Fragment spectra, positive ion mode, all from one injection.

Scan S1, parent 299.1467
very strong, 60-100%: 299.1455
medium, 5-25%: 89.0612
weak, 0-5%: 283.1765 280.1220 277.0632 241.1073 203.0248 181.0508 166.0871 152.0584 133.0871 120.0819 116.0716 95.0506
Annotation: No confident formula. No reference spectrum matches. It comes off at 49 s.

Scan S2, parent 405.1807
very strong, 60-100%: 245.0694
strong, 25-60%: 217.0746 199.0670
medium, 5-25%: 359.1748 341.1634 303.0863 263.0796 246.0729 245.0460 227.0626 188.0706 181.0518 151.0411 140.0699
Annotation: Candidate ion formulas, none certain: C21H26FN2O5+ (score 0.09, explains 84%). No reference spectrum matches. It comes off at 60 s.

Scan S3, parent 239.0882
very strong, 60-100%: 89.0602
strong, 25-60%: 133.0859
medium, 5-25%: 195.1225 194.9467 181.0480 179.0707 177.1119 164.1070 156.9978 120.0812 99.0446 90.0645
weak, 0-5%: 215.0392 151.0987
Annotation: Fragments with one fitting formula: 133.0859 C6H13O3+, 99.0446 C5H7O2+, 89.0602 C4H9O2+. Commonly read as 133.0859 (polyethylene glycol unit), 89.0602 (polyethylene glycol unit), though other structures fit. No confident formula. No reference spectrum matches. It comes off at 43 s.

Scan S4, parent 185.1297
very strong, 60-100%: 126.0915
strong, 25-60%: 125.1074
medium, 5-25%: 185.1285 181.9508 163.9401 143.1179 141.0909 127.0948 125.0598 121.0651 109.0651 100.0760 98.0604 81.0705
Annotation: Ion C9H17N2O2+, likely [M+H]+ of C9H16N2O2; structure open. It comes off at 47 s.
Chance of each structure for C9H16N2O2 [M+H]+: N-[3-(2-oxopyrrolidin-1-yl)propyl]acetamide, CC(=O)NCCCN1CCCC1=O: 47%; none of these: 53%

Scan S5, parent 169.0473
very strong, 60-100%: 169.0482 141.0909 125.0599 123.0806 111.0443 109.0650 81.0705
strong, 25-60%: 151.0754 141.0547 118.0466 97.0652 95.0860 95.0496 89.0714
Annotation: Ion formula probably C6H10NaO4+. A better scan would help confirm this. Much of the strong signal is not assigned to this ion. It comes off at 56 s.

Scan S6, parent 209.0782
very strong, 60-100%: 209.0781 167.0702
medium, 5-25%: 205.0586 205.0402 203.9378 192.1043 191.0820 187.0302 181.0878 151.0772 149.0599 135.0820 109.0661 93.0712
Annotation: Ion formula probably C9H14NaO4+. A better scan would help confirm this. It comes off at 52 s.

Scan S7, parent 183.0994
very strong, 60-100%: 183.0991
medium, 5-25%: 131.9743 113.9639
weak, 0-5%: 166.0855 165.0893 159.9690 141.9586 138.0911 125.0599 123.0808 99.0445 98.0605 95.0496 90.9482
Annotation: Mass differences fit H2O to 165.0893. Ion formula probably C6H11N6O+. A better scan would help confirm this. It comes off at 54 s.

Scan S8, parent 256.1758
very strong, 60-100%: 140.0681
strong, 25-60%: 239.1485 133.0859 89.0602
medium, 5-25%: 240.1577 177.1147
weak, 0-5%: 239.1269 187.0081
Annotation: Mass differences fit NH3 to 239.1485. Ion formula probably C10H26NO6+. A better scan would help confirm this. It comes off at 50 s.
Chance of each structure for C10H22O6 [M+NH4]+: pentaethylene glycol, OCCOCCOCCOCCOCCO: 14%; none of these: 86%

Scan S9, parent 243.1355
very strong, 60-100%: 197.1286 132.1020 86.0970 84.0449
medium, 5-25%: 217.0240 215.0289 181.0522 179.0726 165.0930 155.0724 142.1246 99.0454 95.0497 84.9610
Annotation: Fragments with one fitting formula: 132.1020 C6H14NO2+, 95.0497 C6H7O+, 86.0970 C5H12N+, 84.0449 C4H6NO+. Commonly read as 86.0970 (leucine or isoleucine immonium), 84.0449 (glutamate or glutamine fragment), though other structures fit. No confident formula. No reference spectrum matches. It comes off at 44 s.

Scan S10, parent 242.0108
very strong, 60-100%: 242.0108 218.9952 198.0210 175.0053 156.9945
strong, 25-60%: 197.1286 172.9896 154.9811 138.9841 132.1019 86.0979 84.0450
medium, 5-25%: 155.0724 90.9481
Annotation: Reads as iron adduct ion (FeC8H12NO4+). It comes off at 49 s.

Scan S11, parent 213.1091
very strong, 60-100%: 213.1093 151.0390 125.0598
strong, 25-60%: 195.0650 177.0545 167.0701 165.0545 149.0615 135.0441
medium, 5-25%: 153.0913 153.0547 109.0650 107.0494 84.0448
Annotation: Ion formula probably C9H18NaO4+. The call may need more than this one scan. Much of the strong signal is not assigned to this ion. It comes off at 57 s.

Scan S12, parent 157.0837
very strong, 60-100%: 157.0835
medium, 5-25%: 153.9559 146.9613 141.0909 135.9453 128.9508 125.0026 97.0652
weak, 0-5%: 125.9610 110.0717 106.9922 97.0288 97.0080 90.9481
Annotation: Ion formula probably C6H14NaO3+. The call may need more than this one scan. It comes off at 45 s.

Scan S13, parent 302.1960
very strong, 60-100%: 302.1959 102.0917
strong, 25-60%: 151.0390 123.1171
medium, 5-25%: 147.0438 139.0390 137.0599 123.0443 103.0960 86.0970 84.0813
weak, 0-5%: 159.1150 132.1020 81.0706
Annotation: [M+H]+ of C15H27NO5, probably CC1(C)CC(OC(=O)CCC(=O)O)CC(C)(C)N1CCO. It comes off at 53 s.
Chance of each structure for C15H27NO5 [M+H]+: CC1(C)CC(OC(=O)CCC(=O)O)CC(C)(C)N1CCO: 70%; none of these: 30%

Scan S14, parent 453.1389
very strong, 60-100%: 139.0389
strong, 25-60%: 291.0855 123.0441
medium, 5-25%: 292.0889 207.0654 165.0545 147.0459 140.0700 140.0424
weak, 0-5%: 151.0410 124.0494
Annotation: Mass differences fit C6H10O5 to 291.0855. [M+H]+ of C21H24O11; a weak lead is Catechin 7-O-glucopyranoside, OCC1OC(Oc2cc(O)c3c(c2)OC(c2ccc(O)c(O)c2)C(O)C3)C(O)C(O)C1O or something close to it. It comes off at 58 s.
Chance of each structure for C21H24O11 [M+H]+: Catechin 7-O-glucopyranoside, OCC1OC(Oc2cc(O)c3c(c2)OC(c2ccc(O)c(O)c2)C(O)C3)C(O)C(O)C1O: 50%; Catechin-5-O-glucoside, OCC1OC(Oc2cc(O)cc3c2CC(O)C(c2ccc(O)c(O)c2)O3)C(O)C(O)C1O: 17%; Catechin 4'-O-glucopyranoside, OCC1OC(Oc2ccc(C3Oc4cc(O)cc(O)c4CC3O)cc2O)C(O)C(O)C1O: 7%; Catechin 3'-glucoside, OCC1OC(Oc2cc(C3Oc4cc(O)cc(O)c4CC3O)ccc2O)C(O)C(O)C1O: 5%; none of these: 21%

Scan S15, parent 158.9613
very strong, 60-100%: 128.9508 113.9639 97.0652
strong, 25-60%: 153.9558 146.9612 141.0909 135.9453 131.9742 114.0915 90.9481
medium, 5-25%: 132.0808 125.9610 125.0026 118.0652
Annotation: Likely inorganic or metal-containing ion. It comes off at 59 s.

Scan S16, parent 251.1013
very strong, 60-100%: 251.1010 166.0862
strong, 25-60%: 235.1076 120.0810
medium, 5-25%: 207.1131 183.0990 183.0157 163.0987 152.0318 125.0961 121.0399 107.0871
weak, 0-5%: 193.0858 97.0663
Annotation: Ion formula probably C10H16N2NaO4+. A better scan would help confirm this. It comes off at 59 s.
Chance of each structure for C10H16N2O4 [M+Na]+: 3-(3,6-dioxo-5-propan-2-ylpiperazin-2-yl)propanoic acid, CC(C)C1NC(=O)C(CCC(=O)O)NC1=O: 20%; none of these: 80%

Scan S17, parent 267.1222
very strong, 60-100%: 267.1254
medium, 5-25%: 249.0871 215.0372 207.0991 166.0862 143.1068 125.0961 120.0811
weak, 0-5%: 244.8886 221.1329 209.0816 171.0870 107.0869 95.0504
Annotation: Fragments with one fitting formula: 143.1068 C8H15O2+, 120.0811 C8H10N+. Commonly read as 120.0811 (phenylalanine immonium), though other structures fit. No confident formula. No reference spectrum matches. It comes off at 59 s.

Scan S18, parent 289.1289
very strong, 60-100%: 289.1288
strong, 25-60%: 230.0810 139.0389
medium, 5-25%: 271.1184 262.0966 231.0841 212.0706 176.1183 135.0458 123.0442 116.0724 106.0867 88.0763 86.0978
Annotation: Mass differences fit H2O to 271.1184. Assigned ions: 271.1184 C14H15N4O2+, 230.0810 C13H12NO3+, 212.0706 C13H10NO2+, 139.0389 C7H7O3+, 123.0442 C7H7O2+, 106.0867 C4H12NO2+. Ion C14H17N4O3+, likely [M+H]+ of C14H16N4O3; structure open. It comes off at 44 s.

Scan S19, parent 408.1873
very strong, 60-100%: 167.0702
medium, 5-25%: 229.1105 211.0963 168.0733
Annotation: [M+NH4]+ of C17H26O10; a weak lead is COc1cc(CC(O)CO)cc(OC)c1OC1OC(CO)C(O)C(O)C1O or something close to it. It comes off at 49 s.
Chance of each structure for C17H26O10 [M+NH4]+: COc1cc(CC(O)CO)cc(OC)c1OC1OC(CO)C(O)C(O)C1O: 53%; Todatriol glucoside, COc1cc(CC(O)COC2OC(CO)C(O)C(O)C2O)cc(O)c1OC: 10%; COc1cc(CC(O)COC2OC(CO)C(O)C(O)C2O)cc(OC)c1O: 6%; none of these: 31%

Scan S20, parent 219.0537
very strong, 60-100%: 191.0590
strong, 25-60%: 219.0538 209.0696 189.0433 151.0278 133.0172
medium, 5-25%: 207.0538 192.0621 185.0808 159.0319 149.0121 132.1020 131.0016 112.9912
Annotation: Reads as iron adduct ion (FeC5H15N4O2+). A better scan would help confirm this. It comes off at 43 s.

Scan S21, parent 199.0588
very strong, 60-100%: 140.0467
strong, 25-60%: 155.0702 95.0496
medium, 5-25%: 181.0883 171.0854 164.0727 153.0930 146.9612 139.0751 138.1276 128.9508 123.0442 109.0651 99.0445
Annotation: Mass differences fit CO2 to 155.0702. [M+H]+ of C9H10O5; a weak lead is Syringic acid, COc1cc(C(=O)O)cc(OC)c1O or something close to it. Class: Benzene and substituted derivatives. It comes off at 58 s.
Chance of each structure for C9H10O5 [M+H]+: Syringic acid, COc1cc(C(=O)O)cc(OC)c1O: 33%; 3-Hydroxy-4,5-dimethoxybenzoic acid, COc1cc(C(=O)O)cc(O)c1OC: 16%; none of these: 51%

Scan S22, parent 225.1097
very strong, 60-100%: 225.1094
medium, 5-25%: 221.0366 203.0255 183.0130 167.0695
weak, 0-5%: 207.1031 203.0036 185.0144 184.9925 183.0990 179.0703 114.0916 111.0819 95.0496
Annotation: Mass differences fit C2H2O to 183.0990. Fragments with one fitting formula: 114.0916 C6H12NO+. No confident formula. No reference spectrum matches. It comes off at 57 s.

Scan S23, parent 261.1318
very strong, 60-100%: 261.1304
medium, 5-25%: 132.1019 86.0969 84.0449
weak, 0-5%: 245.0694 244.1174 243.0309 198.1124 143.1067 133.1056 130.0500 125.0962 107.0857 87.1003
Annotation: Likely inorganic or metal-containing ion. A better scan would help confirm this. It comes off at 57 s.

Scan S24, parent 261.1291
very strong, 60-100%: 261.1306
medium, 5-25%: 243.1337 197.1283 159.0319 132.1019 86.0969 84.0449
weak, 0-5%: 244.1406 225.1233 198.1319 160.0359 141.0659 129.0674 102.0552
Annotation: Likely inorganic or metal-containing ion. A better scan would help confirm this. It comes off at 45 s.

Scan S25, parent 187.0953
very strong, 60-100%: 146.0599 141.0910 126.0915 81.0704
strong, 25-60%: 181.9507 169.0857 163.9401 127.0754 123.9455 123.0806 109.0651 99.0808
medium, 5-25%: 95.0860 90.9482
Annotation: Mass differences fit H2O to 169.0857, CH2O2 to 141.0910, C2H4O2 to 127.0754. Fragments with one fitting formula: 127.0754 C7H11O2+, 126.0915 C7H12NO+, 109.0651 C7H9O+, 99.0808 C6H11O+, 81.0704 C6H9+. No confident formula. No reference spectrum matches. It comes off at 52 s.

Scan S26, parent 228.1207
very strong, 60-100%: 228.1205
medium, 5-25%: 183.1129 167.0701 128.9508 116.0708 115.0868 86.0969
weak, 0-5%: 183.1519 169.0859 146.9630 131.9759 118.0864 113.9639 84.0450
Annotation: Ion formula probably C9H19NNaO4+. This ion alone may not settle the call. It comes off at 44 s.

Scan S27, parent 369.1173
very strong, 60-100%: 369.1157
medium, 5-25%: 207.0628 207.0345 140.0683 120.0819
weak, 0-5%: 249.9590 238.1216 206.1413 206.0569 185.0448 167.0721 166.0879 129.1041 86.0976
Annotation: Reads as magnesium adduct ion (MgC14H22N4O4Cl+). It comes off at 41 s.

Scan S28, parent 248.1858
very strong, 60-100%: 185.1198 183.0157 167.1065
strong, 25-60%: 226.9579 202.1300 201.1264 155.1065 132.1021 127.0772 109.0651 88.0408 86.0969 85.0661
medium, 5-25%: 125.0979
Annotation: Ion formula probably C12H26NO4+. A better scan would help confirm this. Much of the strong signal is not assigned to this ion. It comes off at 49 s.

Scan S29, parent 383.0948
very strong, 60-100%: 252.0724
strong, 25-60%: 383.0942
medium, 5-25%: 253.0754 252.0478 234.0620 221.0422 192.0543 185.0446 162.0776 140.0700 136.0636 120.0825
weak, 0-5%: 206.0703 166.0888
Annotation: Ion formula probably C15H20NaO10+. Much of the strong signal is not assigned to this ion. It comes off at 43 s.

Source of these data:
Listed for the study as a whole: Homo sapiens, environmental samples
Instrument: Orbitrap (Q-Exactive)
Preparation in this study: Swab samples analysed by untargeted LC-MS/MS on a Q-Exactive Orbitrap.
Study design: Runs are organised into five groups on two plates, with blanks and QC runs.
Run details: material: swab
